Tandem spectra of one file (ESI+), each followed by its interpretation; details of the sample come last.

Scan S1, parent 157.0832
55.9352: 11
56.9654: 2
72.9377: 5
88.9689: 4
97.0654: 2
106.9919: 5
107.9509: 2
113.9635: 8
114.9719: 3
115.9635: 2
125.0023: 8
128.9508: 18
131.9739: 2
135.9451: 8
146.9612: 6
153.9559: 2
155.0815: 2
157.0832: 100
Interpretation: No confident formula. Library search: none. tR 7.6 min.

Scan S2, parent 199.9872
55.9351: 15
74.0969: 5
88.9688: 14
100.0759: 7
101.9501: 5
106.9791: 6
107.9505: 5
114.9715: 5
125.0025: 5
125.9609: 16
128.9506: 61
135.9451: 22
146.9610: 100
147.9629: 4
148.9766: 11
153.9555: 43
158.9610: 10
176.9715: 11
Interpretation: Reads as inorganic or metal-containing ion. tR 7.6 min.

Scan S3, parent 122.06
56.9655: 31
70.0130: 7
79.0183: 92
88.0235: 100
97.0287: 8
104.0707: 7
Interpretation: Fragments with one fitting formula: 79.0183 C5H3O+. No confident formula. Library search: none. tR 7.6 min.

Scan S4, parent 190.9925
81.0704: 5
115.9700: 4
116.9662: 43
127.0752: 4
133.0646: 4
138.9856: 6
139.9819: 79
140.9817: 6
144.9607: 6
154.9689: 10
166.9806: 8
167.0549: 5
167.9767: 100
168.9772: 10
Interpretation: Reads as inorganic or metal-containing ion. tR 7.6 min.

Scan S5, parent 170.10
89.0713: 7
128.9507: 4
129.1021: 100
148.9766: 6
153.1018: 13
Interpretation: Ion formula probably C8H13N2O2+. The selected precursor is its M+1 isotope peak. tR 7.6 min.

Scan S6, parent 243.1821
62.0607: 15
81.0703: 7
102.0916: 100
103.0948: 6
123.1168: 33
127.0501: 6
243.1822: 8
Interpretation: Fragments with one fitting formula: 127.0501 C5H7N2O2+, 123.1168 C9H15+, 102.0916 C5H12NO+, 81.0703 C6H9+, 62.0607 C2H8NO+. No confident formula. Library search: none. tR 7.6 min.

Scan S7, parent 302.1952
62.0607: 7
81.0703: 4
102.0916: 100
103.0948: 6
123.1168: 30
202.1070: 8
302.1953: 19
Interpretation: Fragments with one fitting formula: 123.1168 C9H15+, 102.0916 C5H12NO+, 62.0607 C2H8NO+. No confident formula. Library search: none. tR 7.6 min.

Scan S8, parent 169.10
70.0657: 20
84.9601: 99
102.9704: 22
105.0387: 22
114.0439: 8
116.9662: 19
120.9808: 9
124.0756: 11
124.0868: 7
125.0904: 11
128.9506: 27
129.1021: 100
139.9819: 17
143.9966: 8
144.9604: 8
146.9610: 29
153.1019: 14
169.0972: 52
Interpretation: No confident formula. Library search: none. tR 7.7 min.

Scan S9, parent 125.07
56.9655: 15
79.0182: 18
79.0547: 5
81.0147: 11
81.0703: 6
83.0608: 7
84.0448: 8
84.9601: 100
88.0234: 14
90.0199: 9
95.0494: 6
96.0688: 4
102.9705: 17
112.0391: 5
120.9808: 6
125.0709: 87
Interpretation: Fragments with one fitting formula: 95.0494 C6H7O+, 84.0448 C4H6NO+, 83.0608 C4H7N2+, 81.0703 C6H9+, 79.0547 C6H7+, 79.0182 C5H3O+. No confident formula. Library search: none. tR 7.7 min.

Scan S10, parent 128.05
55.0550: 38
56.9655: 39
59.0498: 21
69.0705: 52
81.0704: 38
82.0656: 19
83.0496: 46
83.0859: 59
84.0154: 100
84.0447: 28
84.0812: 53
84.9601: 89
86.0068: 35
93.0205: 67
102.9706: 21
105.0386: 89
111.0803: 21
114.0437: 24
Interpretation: No confident formula. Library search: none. tR 7.7 min.

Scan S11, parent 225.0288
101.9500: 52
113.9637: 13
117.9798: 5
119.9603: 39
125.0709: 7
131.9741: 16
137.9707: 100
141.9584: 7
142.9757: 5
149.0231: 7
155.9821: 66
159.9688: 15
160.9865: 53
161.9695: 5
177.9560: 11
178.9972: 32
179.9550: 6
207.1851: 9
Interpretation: Reads as inorganic or metal-containing ion. tR 7.7 min.

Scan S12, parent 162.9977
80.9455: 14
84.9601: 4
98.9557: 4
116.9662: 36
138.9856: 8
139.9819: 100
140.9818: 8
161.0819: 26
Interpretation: Reads as inorganic or metal-containing ion. tR 7.7 min.

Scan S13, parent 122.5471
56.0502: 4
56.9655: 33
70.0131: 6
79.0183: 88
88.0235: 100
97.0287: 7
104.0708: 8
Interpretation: No confident formula. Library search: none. tR 7.7 min.

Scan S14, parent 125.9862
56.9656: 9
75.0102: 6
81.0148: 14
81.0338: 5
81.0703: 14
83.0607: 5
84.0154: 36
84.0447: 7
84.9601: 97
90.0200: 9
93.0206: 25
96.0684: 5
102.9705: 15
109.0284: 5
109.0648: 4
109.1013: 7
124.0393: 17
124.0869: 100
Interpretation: No confident formula. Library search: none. tR 7.7 min.

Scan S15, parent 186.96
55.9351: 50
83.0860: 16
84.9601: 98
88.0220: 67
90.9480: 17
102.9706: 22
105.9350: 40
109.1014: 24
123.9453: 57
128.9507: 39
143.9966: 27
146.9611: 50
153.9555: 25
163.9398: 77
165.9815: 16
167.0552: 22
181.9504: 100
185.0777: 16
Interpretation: Reads as inorganic or metal-containing ion. tR 7.7 min.

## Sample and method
Organism or sample type: Nostoc punctiforme
MS platform: Q Exactive
Preparation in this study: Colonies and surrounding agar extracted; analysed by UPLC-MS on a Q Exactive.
Strain: ATCC 29133 (PCC 73102)
Extract: colony and surrounding agar
Medium: BG11 agar (with nitrogen)
Genotype: wild type
Study: Nostoc punctiforme ATCC 29133
Repository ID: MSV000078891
